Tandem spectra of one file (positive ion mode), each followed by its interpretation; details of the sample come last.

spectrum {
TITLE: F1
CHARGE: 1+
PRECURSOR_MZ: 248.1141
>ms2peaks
161.0821 (1000) [C8H9N4+],
179.0928 (771) [C8H11N4O+],
137.0824 (440) [C6H9N4+],
220.1192 (255) [C10H14N5O+],
124.0870 (163) [C6H10N3+],
165.0773 (98) [C7H9N4O+],
162.0861 (94),
180.0966 (88),
207.0907 (87),
202.1122 (66),
95.0613 (57) [C5H7N2+]
}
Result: Tentative composition C11H14N5O2+. Confidence 0.61. Eluted at 452 s.

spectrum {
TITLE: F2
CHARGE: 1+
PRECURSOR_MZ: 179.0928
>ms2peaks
137.0824 (1000) [C6H9N4+],
95.0604 (241) [C5H7N2+],
179.0928 (170) [C8H11N4O+ precursor],
138.0863 (71),
110.0715 (64) [C5H8N3+],
120.0557 (62) [C6H6N3+],
96.0556 (56) [C4H6N3+],
136.0872 (51) [C7H10N3+],
138.1022 (50),
68.0498 (47) [C4H6N+],
161.0818 (41) [C8H9N4+]
}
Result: Ion C8H11N4O+, likely [M+H]+ of C8H10N4O; structure open. Confidence 0.85. Eluted at 444 s.

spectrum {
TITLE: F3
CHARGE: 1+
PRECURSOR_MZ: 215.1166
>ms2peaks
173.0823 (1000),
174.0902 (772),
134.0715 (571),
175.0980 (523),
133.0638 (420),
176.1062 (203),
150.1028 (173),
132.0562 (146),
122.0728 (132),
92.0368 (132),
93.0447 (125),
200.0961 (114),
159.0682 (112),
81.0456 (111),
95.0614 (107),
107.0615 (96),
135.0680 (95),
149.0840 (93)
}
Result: Low-mass fragments fit 95.0614 C5H7N2+, 93.0447 C5H5N2+, 81.0456 C4H5N2+. Ranked ion formulas (unconfirmed): C13H15N2O+ 0.31. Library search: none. Eluted at 454 s.

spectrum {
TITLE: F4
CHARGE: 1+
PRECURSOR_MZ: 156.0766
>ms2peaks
110.0714 (1000) [C5H8N3+],
69.0451 (543) [C3H5N2+],
97.0762 (173) [C5H9N2+],
87.0554 (167) [C3H7N2O+],
111.0918 (154),
114.1027 (143),
138.1029 (101),
98.0964 (97),
85.0760 (96) [C4H9N2+],
112.0873 (89) [C5H10N3+],
70.0655 (84) [C4H8N+],
111.0759 (78),
140.1203 (76),
139.1229 (66),
87.0917 (65),
113.1073 (59),
59.0608 (59) [C2H7N2+],
72.0817 (51) [C4H10N+]
}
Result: [M+H]+ of C6H9N3O2; best candidate, uncertain: histidine, NC(Cc1c[nH]cn1)C(=O)O. Confidence 0.63. Eluted at 434 s.
Candidates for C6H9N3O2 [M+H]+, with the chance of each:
  0.63 histidine, NC(Cc1c[nH]cn1)C(=O)O
  0.37 not listed

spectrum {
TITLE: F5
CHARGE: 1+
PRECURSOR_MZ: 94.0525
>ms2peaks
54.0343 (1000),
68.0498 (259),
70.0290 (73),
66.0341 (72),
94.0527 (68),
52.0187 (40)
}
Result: Low-mass fragments fit 66.0341 C4H4N+, 54.0343 C3H4N+. Formula: undetermined. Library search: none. Eluted at 452 s.

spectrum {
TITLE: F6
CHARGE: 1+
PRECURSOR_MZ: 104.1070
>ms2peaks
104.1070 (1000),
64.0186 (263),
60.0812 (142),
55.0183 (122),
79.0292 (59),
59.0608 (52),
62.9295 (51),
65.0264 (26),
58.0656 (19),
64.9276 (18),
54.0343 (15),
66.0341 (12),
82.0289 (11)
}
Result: Composition C5H14NO+; not identified further. Eluted at 428 s.

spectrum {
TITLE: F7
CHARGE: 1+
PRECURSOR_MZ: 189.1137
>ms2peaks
149.0822 (1000) [C7H9N4+],
67.0294 (508) [C3H3N2+],
148.0868 (498) [C8H10N3+],
107.0604 (417) [C6H7N2+],
189.1136 (308) [C10H13N4+ precursor],
80.0496 (300) [C5H6N+],
124.0871 (261) [C6H10N3+],
108.0559 (193) [C5H6N3+],
167.0065 (166),
147.0665 (116) [C7H7N4+],
122.0715 (78) [C6H8N3+],
66.0341 (69) [C4H4N+],
173.0823 (69) [C9H9N4+],
148.9959 (68),
148.0742 (64),
165.0084 (53),
163.0975 (53) [C8H11N4+],
106.9045 (52)
}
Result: Tentative composition C10H13N4+. Confidence 0.69. Eluted at 420 s.

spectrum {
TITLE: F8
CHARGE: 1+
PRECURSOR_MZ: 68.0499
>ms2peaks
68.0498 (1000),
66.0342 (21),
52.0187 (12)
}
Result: Ion C4H6N+, likely [M+H]+ of C4H5N; structure open. Eluted at 420 s.

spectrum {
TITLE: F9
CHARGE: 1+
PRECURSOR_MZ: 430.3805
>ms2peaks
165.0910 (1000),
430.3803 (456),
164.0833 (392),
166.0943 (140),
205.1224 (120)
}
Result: Formula: undetermined. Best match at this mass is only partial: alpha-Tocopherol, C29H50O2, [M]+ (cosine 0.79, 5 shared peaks). Eluted at 421 s.

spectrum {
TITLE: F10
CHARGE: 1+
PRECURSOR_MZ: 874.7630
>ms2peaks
95.0855 (1000) [C7H11+],
81.0700 (912) [C6H9+],
575.5037 (644) [C37H67O4+],
69.0702 (597) [C5H9+],
83.0857 (582) [C6H11+],
109.1013 (535) [C8H13+],
67.0546 (500) [C5H7+],
121.1013 (438) [C9H13+],
97.1012 (414) [C7H13+],
135.1170 (364) [C10H15+],
577.5189 (329) [C37H69O4+],
603.5342 (320) [C39H71O4+],
57.0704 (301) [C4H9+],
576.5079 (298),
123.1168 (252) [C9H15+],
55.0547 (243) [C4H7+],
93.0699 (235) [C7H9+],
71.0858 (228) [C5H11+]
}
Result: Tentative composition C58H100NO4+. Another ion of the same compound would help confirm this. Confidence 0.71. Eluted at 434 s.

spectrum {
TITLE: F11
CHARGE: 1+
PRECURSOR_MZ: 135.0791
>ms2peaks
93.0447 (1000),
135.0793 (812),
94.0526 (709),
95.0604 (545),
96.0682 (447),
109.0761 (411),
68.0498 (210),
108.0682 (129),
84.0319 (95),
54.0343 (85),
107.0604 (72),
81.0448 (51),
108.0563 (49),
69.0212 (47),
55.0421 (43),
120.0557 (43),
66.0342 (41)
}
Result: Neutral losses: HCN to 108.0682. Low-mass fragments fit 107.0604 C6H7N2+, 95.0604 C5H7N2+, 93.0447 C5H5N2+, 81.0448 C4H5N2+, 68.0498 C4H6N+. Formula: undetermined. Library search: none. Eluted at 450 s.

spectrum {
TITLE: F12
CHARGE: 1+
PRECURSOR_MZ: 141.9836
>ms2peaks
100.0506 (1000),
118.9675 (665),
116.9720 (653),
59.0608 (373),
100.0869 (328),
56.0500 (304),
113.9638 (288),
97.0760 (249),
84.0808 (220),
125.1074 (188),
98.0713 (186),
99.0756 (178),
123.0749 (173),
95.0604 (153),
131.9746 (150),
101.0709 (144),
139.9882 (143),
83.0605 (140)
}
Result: Formula: undetermined. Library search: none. Eluted at 430 s.

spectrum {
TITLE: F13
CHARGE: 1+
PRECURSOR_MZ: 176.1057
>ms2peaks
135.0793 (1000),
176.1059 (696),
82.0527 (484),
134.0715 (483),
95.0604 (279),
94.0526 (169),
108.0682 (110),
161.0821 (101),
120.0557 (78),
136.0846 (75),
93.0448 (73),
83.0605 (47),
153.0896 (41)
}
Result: Tentative composition C11H14NO+. The call may need more than this one scan. Eluted at 452 s.

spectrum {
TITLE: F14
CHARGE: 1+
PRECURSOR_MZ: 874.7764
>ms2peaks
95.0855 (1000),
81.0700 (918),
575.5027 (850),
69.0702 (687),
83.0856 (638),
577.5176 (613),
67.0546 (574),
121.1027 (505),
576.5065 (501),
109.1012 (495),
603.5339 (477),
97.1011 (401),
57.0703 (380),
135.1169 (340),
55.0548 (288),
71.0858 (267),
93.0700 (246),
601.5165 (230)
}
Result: Low-mass fragments fit 135.1169 C10H15+, 109.1012 C8H13+, 97.1011 C7H13+, 95.0855 C7H11+, 93.0700 C7H9+, 83.0856 C6H11+, 81.0700 C6H9+, 71.0858 C5H11+, 69.0702 C5H9+, 67.0546 C5H7+, 57.0703 C4H9+, 55.0548 C4H7+. Formula: undetermined. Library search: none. Eluted at 452 s.

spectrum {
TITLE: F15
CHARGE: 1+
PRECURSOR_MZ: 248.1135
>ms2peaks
161.0822 (1000) [C8H9N4+],
179.0928 (836) [C8H11N4O+],
137.0824 (614) [C6H9N4+],
220.1191 (307) [C10H14N5O+],
124.0870 (193) [C6H10N3+],
207.0912 (110),
162.0860 (108),
180.0964 (91),
165.0771 (88) [C7H9N4O+],
202.1091 (71) [C10H12N5+],
95.0613 (66) [C5H7N2+],
120.0572 (58),
221.1256 (43),
110.0725 (41)
}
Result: Tentative composition C11H14N5O2+. Confidence 0.61. Eluted at 431 s.

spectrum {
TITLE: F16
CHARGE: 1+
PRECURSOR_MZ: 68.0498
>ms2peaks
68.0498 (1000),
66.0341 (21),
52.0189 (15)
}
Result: Ion C4H6N+, likely [M+H]+ of C4H5N; structure open. Eluted at 437 s.

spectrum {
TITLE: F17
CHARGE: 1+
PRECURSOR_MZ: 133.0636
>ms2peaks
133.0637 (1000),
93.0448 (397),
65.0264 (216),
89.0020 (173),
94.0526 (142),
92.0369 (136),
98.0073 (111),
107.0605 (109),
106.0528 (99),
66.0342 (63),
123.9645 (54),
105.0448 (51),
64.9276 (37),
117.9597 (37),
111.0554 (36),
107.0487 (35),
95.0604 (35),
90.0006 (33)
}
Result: Neutral losses: HCN to 106.0528. Low-mass fragments fit 105.0448 C6H5N2+, 93.0448 C5H5N2+, 66.0342 C4H4N+. Formula: undetermined. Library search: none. Eluted at 427 s.

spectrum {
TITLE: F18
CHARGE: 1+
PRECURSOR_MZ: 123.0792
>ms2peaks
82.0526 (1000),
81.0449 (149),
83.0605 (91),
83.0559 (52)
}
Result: Low-mass fragments fit 83.0605 C4H7N2+, 81.0449 C4H5N2+. Formula: undetermined. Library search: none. Eluted at 439 s.

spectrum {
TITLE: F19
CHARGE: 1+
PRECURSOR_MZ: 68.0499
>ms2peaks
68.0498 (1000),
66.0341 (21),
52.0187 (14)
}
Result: Ion C4H6N+, likely [M+H]+ of C4H5N; structure open. Eluted at 449 s.

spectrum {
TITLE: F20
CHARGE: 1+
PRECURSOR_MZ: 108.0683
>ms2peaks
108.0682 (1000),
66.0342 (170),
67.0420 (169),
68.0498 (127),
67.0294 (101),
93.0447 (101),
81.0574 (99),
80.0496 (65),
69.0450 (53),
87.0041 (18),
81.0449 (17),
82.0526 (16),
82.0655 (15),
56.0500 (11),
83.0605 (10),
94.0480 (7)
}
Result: Neutral losses: HCN to 81.0574. Low-mass fragments fit 93.0447 C5H5N2+, 81.0449 C4H5N2+, 80.0496 C5H6N+, 69.0450 C3H5N2+, 68.0498 C4H6N+, 67.0294 C3H3N2+, 66.0342 C4H4N+, 56.0500 C3H6N+. Formula: undetermined. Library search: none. Eluted at 425 s.

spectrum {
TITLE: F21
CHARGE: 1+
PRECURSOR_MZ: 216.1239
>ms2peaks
134.0715 (1000) [C7H8N3+],
216.1245 (923) [C11H14N5+ precursor],
175.0980 (905) [C9H11N4+],
176.1076 (440),
176.0949 (431),
173.0821 (397) [C9H9N4+],
174.0906 (307) [C9H10N4+•],
135.0683 (294),
81.0448 (229) [C4H5N2+],
149.0822 (227) [C7H9N4+],
136.0887 (222),
107.0608 (221) [C6H7N2+],
95.0603 (216) [C5H7N2+],
148.0890 (209),
97.0768 (175) [C5H9N2+],
122.0726 (175),
133.0648 (160),
83.0613 (157) [C4H7N2+]
}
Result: Tentative composition C11H14N5+. The call may need more than this one scan. Confidence 0.70. Eluted at 425 s.

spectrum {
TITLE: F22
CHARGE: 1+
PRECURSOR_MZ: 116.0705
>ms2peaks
70.0654 (1000) [C4H8N+ pyrrolinium (proline/pyrrolidine immonium)],
59.0370 (511),
72.0810 (303) [C4H10N+],
78.0107 (221),
77.0136 (214),
75.0555 (204),
73.0762 (194),
116.0707 (166) [C5H10NO2+ precursor],
60.0448 (148) [C2H6NO+],
85.0397 (128),
56.0499 (105) [C3H6N+],
90.0105 (96),
82.0528 (88),
58.0655 (88) [C3H8N+],
59.0607 (84),
75.0112 (80),
71.0606 (78),
74.0966 (74)
}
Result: Likely Proline, O=C(O)C1CCCN1 (C5H9NO2, [M+H]+). Confidence 0.71. Eluted at 440 s.
Candidates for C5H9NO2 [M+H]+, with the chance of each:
  0.71 Proline, O=C(O)C1CCCN1
  0.05 2-(prop-1-enylamino)acetic acid, CC=CNCC(=O)O
  0.24 not listed

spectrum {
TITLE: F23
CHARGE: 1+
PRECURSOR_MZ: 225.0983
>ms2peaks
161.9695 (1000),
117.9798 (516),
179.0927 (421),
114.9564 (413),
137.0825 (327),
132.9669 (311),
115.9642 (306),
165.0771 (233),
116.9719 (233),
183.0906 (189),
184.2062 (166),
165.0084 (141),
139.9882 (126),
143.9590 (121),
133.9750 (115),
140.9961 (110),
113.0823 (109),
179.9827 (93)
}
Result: Tentative composition C9H13N4O3+. The call may need more than this one scan. Much of the strong signal is not assigned to this ion. Eluted at 424 s.

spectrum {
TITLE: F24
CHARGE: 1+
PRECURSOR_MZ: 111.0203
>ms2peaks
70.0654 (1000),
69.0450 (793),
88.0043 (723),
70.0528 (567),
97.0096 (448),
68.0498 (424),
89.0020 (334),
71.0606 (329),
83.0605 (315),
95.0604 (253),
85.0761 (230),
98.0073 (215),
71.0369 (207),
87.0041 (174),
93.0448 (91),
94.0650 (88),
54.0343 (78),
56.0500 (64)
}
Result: Formula: undetermined. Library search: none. Eluted at 434 s.

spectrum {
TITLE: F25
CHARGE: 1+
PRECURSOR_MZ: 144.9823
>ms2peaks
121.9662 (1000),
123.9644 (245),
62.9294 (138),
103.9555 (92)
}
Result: Likely inorganic or metal-containing ion. Confidence 0.80. Eluted at 432 s.

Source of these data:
Sample origin: Mus musculus
Instrument: Q-Exactive
Preparation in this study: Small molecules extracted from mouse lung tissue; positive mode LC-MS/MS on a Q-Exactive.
Run details: method: positive mode LC-MS/MS, Q-Exactive; medium: high-fat diet; material: lung tissue; genotype: LDLR knockout
Dataset: Mouse Lung Tissue Extract
